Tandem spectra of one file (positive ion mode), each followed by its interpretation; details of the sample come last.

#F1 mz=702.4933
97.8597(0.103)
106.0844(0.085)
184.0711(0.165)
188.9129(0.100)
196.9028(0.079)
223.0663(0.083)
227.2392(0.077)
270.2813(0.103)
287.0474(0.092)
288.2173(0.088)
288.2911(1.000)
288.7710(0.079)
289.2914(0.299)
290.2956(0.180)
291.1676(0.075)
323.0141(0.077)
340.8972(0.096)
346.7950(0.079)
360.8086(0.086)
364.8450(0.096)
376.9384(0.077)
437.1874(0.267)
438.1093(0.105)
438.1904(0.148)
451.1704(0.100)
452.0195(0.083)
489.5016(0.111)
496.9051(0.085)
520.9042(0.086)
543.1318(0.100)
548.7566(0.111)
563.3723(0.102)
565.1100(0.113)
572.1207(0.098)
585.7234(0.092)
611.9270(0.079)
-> Best ion formula, uncertain: C41H68NO8+. Observed at 354 s.

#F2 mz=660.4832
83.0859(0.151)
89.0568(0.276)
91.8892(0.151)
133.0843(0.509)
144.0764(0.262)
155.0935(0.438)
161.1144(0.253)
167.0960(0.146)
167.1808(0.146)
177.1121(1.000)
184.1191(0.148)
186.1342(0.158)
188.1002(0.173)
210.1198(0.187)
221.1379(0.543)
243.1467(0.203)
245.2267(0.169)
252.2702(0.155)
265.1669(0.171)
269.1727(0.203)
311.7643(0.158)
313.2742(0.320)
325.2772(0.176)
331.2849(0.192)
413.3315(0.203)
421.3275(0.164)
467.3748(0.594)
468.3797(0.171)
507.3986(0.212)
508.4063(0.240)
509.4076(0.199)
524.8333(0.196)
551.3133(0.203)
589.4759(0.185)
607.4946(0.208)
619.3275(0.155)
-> Low-mass fragments fit 83.0859 C6H11+. Observed at 569 s.

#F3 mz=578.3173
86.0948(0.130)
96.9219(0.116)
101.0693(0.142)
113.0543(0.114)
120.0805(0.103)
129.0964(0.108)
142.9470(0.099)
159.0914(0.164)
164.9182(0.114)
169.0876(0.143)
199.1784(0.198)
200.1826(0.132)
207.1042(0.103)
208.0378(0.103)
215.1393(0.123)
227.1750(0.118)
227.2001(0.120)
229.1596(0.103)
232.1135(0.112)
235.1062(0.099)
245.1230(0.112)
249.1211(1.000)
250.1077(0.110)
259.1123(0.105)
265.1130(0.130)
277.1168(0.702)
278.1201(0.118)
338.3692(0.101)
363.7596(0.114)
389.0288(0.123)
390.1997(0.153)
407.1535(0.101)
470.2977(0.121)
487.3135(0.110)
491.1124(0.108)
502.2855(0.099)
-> Low-mass fragments fit 120.0805 C8H10N+, 101.0693 C4H9N2O+, 86.0948 C5H12N+. Observed at 239 s.

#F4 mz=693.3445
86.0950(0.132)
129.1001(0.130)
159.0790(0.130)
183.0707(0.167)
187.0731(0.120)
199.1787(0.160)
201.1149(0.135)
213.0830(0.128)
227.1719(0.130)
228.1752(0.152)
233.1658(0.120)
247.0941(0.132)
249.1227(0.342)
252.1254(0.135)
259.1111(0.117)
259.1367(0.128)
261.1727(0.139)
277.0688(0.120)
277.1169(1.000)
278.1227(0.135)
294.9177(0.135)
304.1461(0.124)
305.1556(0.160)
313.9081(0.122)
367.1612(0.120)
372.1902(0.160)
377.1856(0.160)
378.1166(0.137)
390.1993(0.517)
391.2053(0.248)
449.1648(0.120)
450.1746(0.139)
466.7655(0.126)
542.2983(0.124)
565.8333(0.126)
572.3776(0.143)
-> Low-mass fragments fit 86.0950 C5H12N+. Observed at 233 s.

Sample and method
Source given for the study: Homo sapiens
Instrument: maXis
Preparation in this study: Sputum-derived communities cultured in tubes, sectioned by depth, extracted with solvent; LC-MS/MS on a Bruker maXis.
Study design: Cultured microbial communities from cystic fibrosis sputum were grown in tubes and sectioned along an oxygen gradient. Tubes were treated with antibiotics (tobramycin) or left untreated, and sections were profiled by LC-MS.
Sample: material: sputum culture section
Title: 3D WinCF Tubes
Repository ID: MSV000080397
